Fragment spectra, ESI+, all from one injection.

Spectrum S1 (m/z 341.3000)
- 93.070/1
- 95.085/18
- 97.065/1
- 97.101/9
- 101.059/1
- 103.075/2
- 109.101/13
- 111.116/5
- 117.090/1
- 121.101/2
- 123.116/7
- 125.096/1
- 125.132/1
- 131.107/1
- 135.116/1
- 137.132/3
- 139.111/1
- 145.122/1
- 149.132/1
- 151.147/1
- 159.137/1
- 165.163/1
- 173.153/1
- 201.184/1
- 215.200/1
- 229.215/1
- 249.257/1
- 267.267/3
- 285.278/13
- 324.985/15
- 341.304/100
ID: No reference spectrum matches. Formula: undetermined. Fragments with one fitting formula: 137.132 C10H17+, 135.116 C10H15+, 123.116 C9H15+, 121.101 C9H13+, 111.116 C8H15+, 109.101 C8H13+, 103.075 C5H11O2+, 97.101 C7H13+, 95.085 C7H11+. Observed at 3697 s.

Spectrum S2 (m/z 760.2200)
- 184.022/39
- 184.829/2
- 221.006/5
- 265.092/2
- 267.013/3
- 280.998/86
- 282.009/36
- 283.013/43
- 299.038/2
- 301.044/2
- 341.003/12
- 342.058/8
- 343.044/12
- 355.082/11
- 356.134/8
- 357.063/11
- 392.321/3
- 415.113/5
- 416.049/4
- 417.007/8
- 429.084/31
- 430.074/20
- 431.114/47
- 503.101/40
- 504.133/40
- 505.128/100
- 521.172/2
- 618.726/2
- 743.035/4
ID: Reads as siloxane background ion. This scan alone may not settle the call. Observed at 3695 s.

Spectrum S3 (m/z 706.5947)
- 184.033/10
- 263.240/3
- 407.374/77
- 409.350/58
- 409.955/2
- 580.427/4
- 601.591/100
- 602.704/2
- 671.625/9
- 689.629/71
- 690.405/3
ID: The ion is C43H80NO6+. This scan alone may not settle the call. Observed at 3699 s.
Peaks:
  601.591: C41H77O2+

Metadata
Organism or sample type: Mus musculus
MS platform: LTQ Orbitrap Velos
Material: lung
Time: 4 days
Method: lipidomics LC-MS/MS positive mode, LTQ Orbitrap Velos
Study: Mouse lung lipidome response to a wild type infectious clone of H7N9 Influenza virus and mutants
Keywords: omics, lipidomics, H7N9
